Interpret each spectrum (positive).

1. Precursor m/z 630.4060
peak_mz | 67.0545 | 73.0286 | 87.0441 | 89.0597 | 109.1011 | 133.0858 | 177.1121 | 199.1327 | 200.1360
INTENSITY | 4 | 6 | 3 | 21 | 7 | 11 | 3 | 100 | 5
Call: Tentative composition C29H60NO13+. (p = 0.54). Elutes at 260 s.
Annotated peaks: m/z 67.0545 C5H7+; m/z 73.0286 C3H5O2+; m/z 89.0597 C4H9O2+; m/z 109.1011 C8H13+; m/z 199.1327 C11H19O3+

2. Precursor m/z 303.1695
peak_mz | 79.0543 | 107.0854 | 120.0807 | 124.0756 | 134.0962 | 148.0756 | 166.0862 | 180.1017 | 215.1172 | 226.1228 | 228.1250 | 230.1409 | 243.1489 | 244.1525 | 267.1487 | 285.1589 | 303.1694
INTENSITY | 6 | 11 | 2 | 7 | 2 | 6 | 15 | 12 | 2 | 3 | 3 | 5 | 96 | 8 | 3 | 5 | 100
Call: [M+H]+ of C17H22N2O3; a weak lead is CCC1=C(C)C(=O)NC1=Cc1[nH]c(C)c(CCC(=O)O)c1C or something close to it. Likely class: Tetrapyrroles and derivatives. (p = 0.52). Elutes at 271 s.
Annotated peaks: m/z 79.0543 C6H7+; m/z 107.0854 C8H11+; m/z 124.0756 C7H10NO+; m/z 148.0756 C9H10NO+; m/z 166.0862 C9H12NO2+; m/z 180.1017 C10H14NO2+; m/z 243.1489 C15H19N2O+; m/z 285.1589 C17H21N2O2+; m/z 303.1694 C17H23N2O3+ (precursor)
Structure candidates for C17H22N2O3 [M+H]+, most likely first: CCC1=C(C)C(=O)NC1=Cc1[nH]c(C)c(CCC(=O)O)c1C 29%; CCC1=C(CC)C(=Cc2[nH]cc(CCC(=O)O)c2C)NC1=O 5%; CCC1=C(C)C(=O)NC1=Cc1cc(C)c(CCCC(=O)O)[nH]1 4%; something else 62%

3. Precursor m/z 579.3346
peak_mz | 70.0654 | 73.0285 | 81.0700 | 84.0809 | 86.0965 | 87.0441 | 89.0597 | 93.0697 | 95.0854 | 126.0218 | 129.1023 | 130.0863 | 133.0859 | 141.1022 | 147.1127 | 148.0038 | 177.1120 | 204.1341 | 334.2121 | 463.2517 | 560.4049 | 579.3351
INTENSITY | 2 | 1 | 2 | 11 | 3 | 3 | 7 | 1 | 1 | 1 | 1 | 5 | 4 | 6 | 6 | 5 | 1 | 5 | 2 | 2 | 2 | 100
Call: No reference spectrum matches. Formula: undetermined. Low-mass fragments fit 147.1127 C6H15N2O2+, 141.1022 C7H13N2O+, 130.0863 C6H12NO2+, 129.1023 C6H13N2O+, 95.0854 C7H11+, 93.0697 C7H9+, 89.0597 C4H9O2+, 87.0441 C4H7O2+, 86.0965 C5H12N+, 84.0809 C5H10N+, 81.0700 C6H9+, 73.0285 C3H5O2+, 70.0654 C4H8N+. Commonly read as 89.0597 (polyethylene glycol unit), 86.0965 (leucine or isoleucine immonium), 84.0809 (lysine or pipecolate immonium), though other structures fit. Elutes at 272 s.

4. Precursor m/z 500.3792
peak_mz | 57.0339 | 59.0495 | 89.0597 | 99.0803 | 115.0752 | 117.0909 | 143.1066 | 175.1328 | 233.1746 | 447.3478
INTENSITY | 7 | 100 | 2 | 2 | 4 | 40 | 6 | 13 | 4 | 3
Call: Likely PPG (8), CC(O)COC(C)COC(C)COC(C)COC(C)COC(C)COC(C)COC(C)CO (C24H50O9, [M+NH4]+). Likely class: Organooxygen compounds. (p = 0.72). Elutes at 271 s.
Annotated peaks: m/z 57.0339 C3H5O+; m/z 59.0495 C3H7O+; m/z 117.0909 C6H13O2+; m/z 143.1066 C8H15O2+; m/z 175.1328 C9H19O3+
Structure candidates for C24H50O9 [M+NH4]+, most likely first: PPG (8), CC(O)COC(C)COC(C)COC(C)COC(C)COC(C)COC(C)COC(C)CO 72%; CC(O)COC(C)COC(C)COC(C)COCC(C)OCC(C)OCC(C)OCC(C)O 6%; something else 22%

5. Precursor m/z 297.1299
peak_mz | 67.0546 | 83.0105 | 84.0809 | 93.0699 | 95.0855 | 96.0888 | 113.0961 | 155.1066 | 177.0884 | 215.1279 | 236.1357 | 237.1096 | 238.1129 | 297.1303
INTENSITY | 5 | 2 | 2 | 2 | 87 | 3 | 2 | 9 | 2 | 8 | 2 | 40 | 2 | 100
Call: Ion C13H22NaO6+, likely [M+Na]+ of C13H22O6; structure open. (p = 0.87). Elutes at 266 s.
Annotated peaks: m/z 67.0546 C5H7+; m/z 95.0855 C7H11+; m/z 155.1066 C9H15O2+; m/z 215.1279 C11H19O4+; m/z 237.1096 C11H18NaO4+; m/z 297.1303 C13H22NaO6+ (precursor)
Structure candidates for C13H22O6 [M+Na]+, most likely first: (3,5-diacetyloxy-2,4-dimethylpentyl) acetate, CC(=O)OCC(C)C(OC(C)=O)C(C)COC(C)=O 5%; 2,2-bis(acetyloxymethyl)pentyl acetate, CCCC(COC(C)=O)(COC(C)=O)COC(C)=O 5%; 4,7-diacetyloxyheptyl acetate, CC(=O)OCCCC(CCCOC(C)=O)OC(C)=O 4%; something else 86%

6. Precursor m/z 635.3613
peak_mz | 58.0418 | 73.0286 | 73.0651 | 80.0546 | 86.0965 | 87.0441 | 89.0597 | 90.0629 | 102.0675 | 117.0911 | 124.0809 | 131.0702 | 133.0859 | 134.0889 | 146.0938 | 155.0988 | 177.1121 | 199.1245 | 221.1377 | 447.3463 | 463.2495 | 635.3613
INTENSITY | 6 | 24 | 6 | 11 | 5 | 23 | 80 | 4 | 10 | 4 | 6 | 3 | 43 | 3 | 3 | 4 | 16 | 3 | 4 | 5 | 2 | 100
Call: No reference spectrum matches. Formula: undetermined. Low-mass fragments fit 89.0597 C4H9O2+, 87.0441 C4H7O2+, 86.0965 C5H12N+, 73.0651 C4H9O+, 73.0286 C3H5O2+. Commonly read as 89.0597 (polyethylene glycol unit), though other structures fit. Elutes at 261 s.

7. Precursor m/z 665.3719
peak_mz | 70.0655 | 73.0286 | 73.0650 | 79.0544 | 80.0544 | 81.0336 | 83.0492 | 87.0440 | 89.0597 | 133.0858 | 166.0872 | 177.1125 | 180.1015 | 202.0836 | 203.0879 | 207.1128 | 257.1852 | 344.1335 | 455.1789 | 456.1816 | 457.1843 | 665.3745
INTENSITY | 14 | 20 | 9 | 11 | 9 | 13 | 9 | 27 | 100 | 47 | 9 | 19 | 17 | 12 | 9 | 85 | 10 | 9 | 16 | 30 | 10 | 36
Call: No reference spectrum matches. Formula: undetermined. Low-mass fragments fit 89.0597 C4H9O2+, 87.0440 C4H7O2+, 83.0492 C5H7O+, 81.0336 C5H5O+, 79.0544 C6H7+, 73.0650 C4H9O+, 73.0286 C3H5O2+, 70.0655 C4H8N+. Commonly read as 89.0597 (polyethylene glycol unit), though other structures fit. Elutes at 263 s.

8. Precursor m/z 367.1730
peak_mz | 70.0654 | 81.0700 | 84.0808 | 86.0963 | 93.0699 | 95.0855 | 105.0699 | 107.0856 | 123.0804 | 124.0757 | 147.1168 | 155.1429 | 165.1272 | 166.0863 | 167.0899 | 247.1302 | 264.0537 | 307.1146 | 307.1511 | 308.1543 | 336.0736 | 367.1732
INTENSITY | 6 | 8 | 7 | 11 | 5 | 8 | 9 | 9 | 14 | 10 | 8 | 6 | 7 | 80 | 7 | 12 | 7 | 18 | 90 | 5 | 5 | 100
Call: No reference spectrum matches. Formula: undetermined. Neutral losses: C2H4O2 to 307.1511. Low-mass fragments fit 166.0863 C9H12NO2+, 165.1272 C11H17O+, 155.1429 C10H19O+, 147.1168 C11H15+, 124.0757 C7H10NO+, 123.0804 C8H11O+, 107.0856 C8H11+, 105.0699 C8H9+, 95.0855 C7H11+, 93.0699 C7H9+, 86.0963 C5H12N+, 84.0808 C5H10N+, 81.0700 C6H9+, 70.0654 C4H8N+. Elutes at 269 s.

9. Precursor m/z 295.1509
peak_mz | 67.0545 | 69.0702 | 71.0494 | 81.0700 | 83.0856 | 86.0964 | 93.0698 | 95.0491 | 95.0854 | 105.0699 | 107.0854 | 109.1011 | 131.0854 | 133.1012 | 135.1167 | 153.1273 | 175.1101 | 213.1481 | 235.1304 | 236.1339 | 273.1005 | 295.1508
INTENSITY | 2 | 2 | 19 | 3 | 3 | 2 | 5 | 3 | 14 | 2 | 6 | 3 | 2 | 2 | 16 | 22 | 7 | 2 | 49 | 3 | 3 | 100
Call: Ion C14H24NaO5+, likely [M+Na]+ of C14H24O5; structure open. This scan alone may not settle the call. (p = 0.85). Elutes at 269 s.
Annotated peaks: m/z 67.0545 C5H7+; m/z 71.0494 C4H7O+; m/z 81.0700 C6H9+; m/z 83.0856 C6H11+; m/z 93.0698 C7H9+; m/z 95.0491 C6H7O+; m/z 95.0854 C7H11+; m/z 107.0854 C8H11+; m/z 109.1011 C8H13+; m/z 131.0854 C10H11+; m/z 135.1167 C10H15+; m/z 153.1273 C10H17O+; m/z 175.1101 C10H16NaO+; m/z 213.1481 C12H21O3+; m/z 235.1304 C12H20NaO3+; m/z 295.1508 C14H24NaO5+ (precursor)

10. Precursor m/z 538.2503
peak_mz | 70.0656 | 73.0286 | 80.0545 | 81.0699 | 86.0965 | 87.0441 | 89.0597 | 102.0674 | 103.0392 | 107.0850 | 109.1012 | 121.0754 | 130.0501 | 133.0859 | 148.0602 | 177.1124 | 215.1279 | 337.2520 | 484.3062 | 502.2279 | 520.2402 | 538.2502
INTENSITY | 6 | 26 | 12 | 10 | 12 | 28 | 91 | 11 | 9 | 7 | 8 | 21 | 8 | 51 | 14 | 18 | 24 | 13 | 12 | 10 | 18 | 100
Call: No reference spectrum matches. Candidate ion formulas, none certain: C23H40NO13+ (score 0.75, explains 82%). If C23H40NO13+: fragment formulas: 520.2402 C23H38NO12+, 502.2279 C23H36NO11+, 215.1279 C11H19O4+, 177.1124 C8H17O4+, 148.0602 C5H10NO4+, 130.0501 C5H8NO3+, 109.1012 C8H13+, 107.0850 C8H11+, 103.0392 C4H7O3+, 89.0597 C4H9O2+, 87.0441 C4H7O2+, 86.0965 C5H12N+, 81.0699 C6H9+, 73.0286 C3H5O2+, 70.0656 C4H8N+. Neutral losses: H2O to 520.2402. Elutes at 265 s.

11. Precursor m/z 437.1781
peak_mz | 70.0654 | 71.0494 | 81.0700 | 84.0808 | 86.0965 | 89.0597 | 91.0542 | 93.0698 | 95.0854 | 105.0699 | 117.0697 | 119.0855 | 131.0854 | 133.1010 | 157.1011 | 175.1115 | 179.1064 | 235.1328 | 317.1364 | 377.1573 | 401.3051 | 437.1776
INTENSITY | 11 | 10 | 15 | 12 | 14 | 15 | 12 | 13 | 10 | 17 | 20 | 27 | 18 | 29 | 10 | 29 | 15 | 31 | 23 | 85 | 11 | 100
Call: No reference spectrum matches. Formula: undetermined. Neutral losses: C2H4O2 to 377.1573. Low-mass fragments fit 157.1011 C12H13+, 131.0854 C10H11+, 119.0855 C9H11+, 117.0697 C9H9+, 105.0699 C8H9+, 95.0854 C7H11+, 93.0698 C7H9+, 91.0542 C7H7+, 89.0597 C4H9O2+, 86.0965 C5H12N+, 84.0808 C5H10N+, 81.0700 C6H9+, 71.0494 C4H7O+, 70.0654 C4H8N+. Commonly read as 89.0597 (polyethylene glycol unit), 86.0965 (leucine or isoleucine immonium), though other structures fit. Elutes at 263 s.

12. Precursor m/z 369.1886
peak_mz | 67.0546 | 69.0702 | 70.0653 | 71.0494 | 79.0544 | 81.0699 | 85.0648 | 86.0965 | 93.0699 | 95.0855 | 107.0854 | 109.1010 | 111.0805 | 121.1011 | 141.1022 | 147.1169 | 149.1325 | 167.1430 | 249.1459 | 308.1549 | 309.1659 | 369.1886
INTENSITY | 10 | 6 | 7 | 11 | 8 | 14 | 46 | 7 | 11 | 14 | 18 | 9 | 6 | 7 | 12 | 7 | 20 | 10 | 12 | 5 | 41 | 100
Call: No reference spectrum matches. Formula: undetermined. Low-mass fragments fit 167.1430 C11H19O+, 149.1325 C11H17+, 147.1169 C11H15+, 141.1022 C7H13N2O+, 121.1011 C9H13+, 111.0805 C7H11O+, 109.1010 C8H13+, 107.0854 C8H11+, 95.0855 C7H11+, 93.0699 C7H9+, 86.0965 C5H12N+, 85.0648 C5H9O+, 81.0699 C6H9+, 79.0544 C6H7+, 71.0494 C4H7O+, 70.0653 C4H8N+, 69.0702 C5H9+, 67.0546 C5H7+. Commonly read as 86.0965 (leucine or isoleucine immonium), 70.0653 (proline immonium), though other structures fit. Elutes at 266 s.

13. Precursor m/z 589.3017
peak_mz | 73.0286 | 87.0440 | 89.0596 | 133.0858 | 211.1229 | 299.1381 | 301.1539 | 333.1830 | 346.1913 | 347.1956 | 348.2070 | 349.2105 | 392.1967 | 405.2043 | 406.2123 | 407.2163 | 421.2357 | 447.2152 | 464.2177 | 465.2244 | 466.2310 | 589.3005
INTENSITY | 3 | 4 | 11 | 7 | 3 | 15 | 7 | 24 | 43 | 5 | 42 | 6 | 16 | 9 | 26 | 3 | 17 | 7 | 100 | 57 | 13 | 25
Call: Ion C33H41N4O6+, likely [M+H]+ of C33H40N4O6; structure open. Likely class: Tetrapyrroles and derivatives. (p = 0.75). Elutes at 270 s.
Annotated peaks: m/z 87.0440 C4H7O2+; m/z 299.1381 C17H19N2O3+; m/z 301.1539 C17H21N2O3+; m/z 333.1830 C21H23N3O+•; m/z 346.1913 C22H24N3O+; m/z 348.2070 C22H26N3O+; m/z 392.1967 C23H26N3O3+; m/z 406.2123 C24H28N3O3+; m/z 464.2177 C26H30N3O5+; m/z 465.2244 C26H31N3O5+•; m/z 589.3005 C33H41N4O6+ (precursor)
Structure candidates for C33H40N4O6 [M+H]+, most likely first: CC=C1C(=CC2=NC(=Cc3[nH]c(CC4NC(=O)C(CC)=C4C)c(C)c3CCC(=O)O)C(CCC(=O)O)=C2C)NC(=O)C1C (in silico) 10%; something else 90%

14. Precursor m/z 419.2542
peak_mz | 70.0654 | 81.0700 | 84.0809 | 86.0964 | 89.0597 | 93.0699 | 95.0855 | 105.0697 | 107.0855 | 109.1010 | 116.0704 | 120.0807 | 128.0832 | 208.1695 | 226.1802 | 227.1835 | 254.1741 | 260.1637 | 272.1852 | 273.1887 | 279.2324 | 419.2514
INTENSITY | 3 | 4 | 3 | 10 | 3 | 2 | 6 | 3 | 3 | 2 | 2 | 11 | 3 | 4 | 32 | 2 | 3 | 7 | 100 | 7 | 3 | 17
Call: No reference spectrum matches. Candidate ion formulas, none certain: C23H35N2O5+ (score 0.45, explains 92%). Low-mass fragments fit 120.0807 C8H10N+, 95.0855 C7H11+, 86.0964 C5H12N+. Elutes at 272 s.

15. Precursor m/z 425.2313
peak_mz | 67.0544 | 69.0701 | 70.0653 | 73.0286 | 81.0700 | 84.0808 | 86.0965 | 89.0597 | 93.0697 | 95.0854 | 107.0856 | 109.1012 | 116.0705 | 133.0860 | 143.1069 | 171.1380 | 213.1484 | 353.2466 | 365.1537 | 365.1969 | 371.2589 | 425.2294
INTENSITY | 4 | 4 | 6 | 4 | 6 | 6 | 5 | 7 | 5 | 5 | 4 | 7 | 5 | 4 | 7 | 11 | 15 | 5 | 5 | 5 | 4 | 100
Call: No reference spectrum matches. Formula: undetermined. Low-mass fragments fit 171.1380 C10H19O2+, 143.1069 C8H15O2+, 116.0705 C5H10NO2+, 109.1012 C8H13+, 107.0856 C8H11+, 95.0854 C7H11+, 93.0697 C7H9+, 89.0597 C4H9O2+, 86.0965 C5H12N+, 84.0808 C5H10N+, 81.0700 C6H9+, 73.0286 C3H5O2+, 70.0653 C4H8N+, 69.0701 C5H9+, 67.0544 C5H7+. Commonly read as 89.0597 (polyethylene glycol unit), 86.0965 (leucine or isoleucine immonium), 84.0808 (lysine or pipecolate immonium), though other structures fit. Elutes at 267 s.

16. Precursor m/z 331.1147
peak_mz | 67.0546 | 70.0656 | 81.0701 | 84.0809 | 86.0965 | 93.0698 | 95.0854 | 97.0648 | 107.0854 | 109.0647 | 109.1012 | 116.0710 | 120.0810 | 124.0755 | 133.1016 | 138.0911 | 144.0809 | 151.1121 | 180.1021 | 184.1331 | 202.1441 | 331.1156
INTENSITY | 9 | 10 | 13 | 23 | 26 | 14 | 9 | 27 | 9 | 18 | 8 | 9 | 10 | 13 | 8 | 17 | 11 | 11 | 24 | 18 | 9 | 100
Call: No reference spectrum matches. Formula: undetermined. Low-mass fragments fit 151.1121 C10H15O+, 144.0809 C10H10N+, 138.0911 C8H12NO+, 124.0755 C7H10NO+, 120.0810 C8H10N+, 116.0710 C5H10NO2+, 109.1012 C8H13+, 109.0647 C7H9O+, 107.0854 C8H11+, 97.0648 C6H9O+, 95.0854 C7H11+, 93.0698 C7H9+, 86.0965 C5H12N+, 84.0809 C5H10N+, 81.0701 C6H9+, 70.0656 C4H8N+, 67.0546 C5H7+. Commonly read as 120.0810 (phenylalanine immonium), 86.0965 (leucine or isoleucine immonium), 84.0809 (lysine or pipecolate immonium), though other structures fit. Elutes at 266 s.

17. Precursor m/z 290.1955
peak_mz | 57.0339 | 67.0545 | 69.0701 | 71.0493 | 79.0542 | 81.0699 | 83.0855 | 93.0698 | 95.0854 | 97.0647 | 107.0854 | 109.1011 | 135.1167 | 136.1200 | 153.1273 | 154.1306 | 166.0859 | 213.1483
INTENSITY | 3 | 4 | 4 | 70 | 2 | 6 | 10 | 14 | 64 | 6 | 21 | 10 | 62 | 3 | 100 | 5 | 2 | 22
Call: Ion C14H28NO5+, likely [M+NH4]+ of C14H24O5; structure open. (p = 0.83). Elutes at 270 s.
Annotated peaks: m/z 71.0493 C4H7O+; m/z 81.0699 C6H9+; m/z 83.0855 C6H11+; m/z 93.0698 C7H9+; m/z 95.0854 C7H11+; m/z 97.0647 C6H9O+; m/z 107.0854 C8H11+; m/z 109.1011 C8H13+; m/z 135.1167 C10H15+; m/z 153.1273 C10H17O+; m/z 213.1483 C12H21O3+

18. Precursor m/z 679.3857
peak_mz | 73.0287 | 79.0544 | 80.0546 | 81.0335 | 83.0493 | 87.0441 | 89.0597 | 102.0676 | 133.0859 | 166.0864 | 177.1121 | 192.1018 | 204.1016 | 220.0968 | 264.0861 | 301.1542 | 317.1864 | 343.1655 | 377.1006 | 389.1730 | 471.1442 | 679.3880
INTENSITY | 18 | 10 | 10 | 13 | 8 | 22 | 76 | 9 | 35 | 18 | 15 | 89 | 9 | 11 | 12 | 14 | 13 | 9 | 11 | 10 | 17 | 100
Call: Ion C31H60NaO14+, likely [M+Na]+ of C31H60O14; structure open. Another ion of the same compound would help confirm this. (p = 0.71). Elutes at 264 s.
Annotated peaks: m/z 73.0287 C3H5O2+; m/z 79.0544 C6H7+; m/z 81.0335 C5H5O+; m/z 83.0493 C5H7O+; m/z 87.0441 C4H7O2+; m/z 89.0597 C4H9O2+; m/z 177.1121 C8H17O4+; m/z 679.3880 C31H60NaO14+ (precursor)

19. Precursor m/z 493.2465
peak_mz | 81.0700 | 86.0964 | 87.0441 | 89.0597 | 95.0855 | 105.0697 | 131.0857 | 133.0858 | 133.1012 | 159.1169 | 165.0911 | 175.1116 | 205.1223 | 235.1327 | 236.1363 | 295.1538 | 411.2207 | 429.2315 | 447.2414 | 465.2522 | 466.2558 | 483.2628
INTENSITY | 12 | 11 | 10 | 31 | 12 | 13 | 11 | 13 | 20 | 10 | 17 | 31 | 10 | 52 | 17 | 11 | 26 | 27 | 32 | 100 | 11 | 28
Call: Tentative composition C22H38NO11+. The selected precursor is its M+1 isotope peak. (p = 0.65). Elutes at 272 s.

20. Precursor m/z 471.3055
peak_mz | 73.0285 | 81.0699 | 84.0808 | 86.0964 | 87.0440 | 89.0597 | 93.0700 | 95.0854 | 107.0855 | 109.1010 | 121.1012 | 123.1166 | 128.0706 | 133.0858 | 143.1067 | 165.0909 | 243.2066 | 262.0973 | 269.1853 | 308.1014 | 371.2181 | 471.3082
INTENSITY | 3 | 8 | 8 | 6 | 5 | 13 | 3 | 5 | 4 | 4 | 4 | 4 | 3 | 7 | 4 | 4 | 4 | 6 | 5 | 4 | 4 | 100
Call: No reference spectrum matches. Candidate ion formulas, none certain: C24H43N2O7+ (score 0.39, explains 90%). Low-mass fragments fit 143.1067 C8H15O2+, 128.0706 C6H10NO2+, 123.1166 C9H15+, 121.1012 C9H13+, 109.1010 C8H13+, 107.0855 C8H11+, 95.0854 C7H11+, 93.0700 C7H9+, 89.0597 C4H9O2+, 87.0440 C4H7O2+, 86.0964 C5H12N+, 84.0808 C5H10N+, 81.0699 C6H9+, 73.0285 C3H5O2+. Commonly read as 89.0597 (polyethylene glycol unit), 86.0964 (leucine or isoleucine immonium), 84.0808 (lysine or pipecolate immonium), though other structures fit. Elutes at 268 s.

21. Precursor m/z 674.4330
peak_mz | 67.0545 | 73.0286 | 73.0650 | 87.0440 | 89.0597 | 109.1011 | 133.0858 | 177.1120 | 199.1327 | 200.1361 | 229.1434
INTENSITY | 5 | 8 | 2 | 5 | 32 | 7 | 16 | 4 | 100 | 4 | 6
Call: Ion C31H64NO14+, likely [M+NH4]+ of C31H60O14; structure open. (p = 0.76). Elutes at 264 s.
Annotated peaks: m/z 67.0545 C5H7+; m/z 73.0286 C3H5O2+; m/z 87.0440 C4H7O2+; m/z 89.0597 C4H9O2+; m/z 109.1011 C8H13+; m/z 199.1327 C11H19O3+; m/z 229.1434 C12H21O4+

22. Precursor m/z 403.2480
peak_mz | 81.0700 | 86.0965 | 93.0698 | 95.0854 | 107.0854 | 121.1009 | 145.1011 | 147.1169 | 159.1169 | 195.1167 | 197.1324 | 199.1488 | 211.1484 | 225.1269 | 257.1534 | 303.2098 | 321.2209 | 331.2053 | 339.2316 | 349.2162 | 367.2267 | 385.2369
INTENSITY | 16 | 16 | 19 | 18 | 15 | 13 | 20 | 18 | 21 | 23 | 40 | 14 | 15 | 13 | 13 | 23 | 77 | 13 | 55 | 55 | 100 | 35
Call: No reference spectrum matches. Formula: undetermined. Neutral losses: H2O to 385.2369, 2 H2O to 367.2267, 3 H2O to 349.2162, CH2O2 + H2O to 339.2316. Low-mass fragments fit 159.1169 C12H15+, 147.1169 C11H15+, 145.1011 C11H13+, 121.1009 C9H13+, 107.0854 C8H11+, 95.0854 C7H11+, 93.0698 C7H9+, 86.0965 C5H12N+, 81.0700 C6H9+. Commonly read as 86.0965 (leucine or isoleucine immonium), though other structures fit. Elutes at 267 s.

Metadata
Sample origin: Homo sapiens
Mass spectrometer: Q Exactive
Study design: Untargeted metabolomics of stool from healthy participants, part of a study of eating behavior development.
Method: C18 RP-UHPLC, Q Exactive, positive mode
Extract: ethanol-water (9:1)
Clinical group: healthy
Material: stool
Study: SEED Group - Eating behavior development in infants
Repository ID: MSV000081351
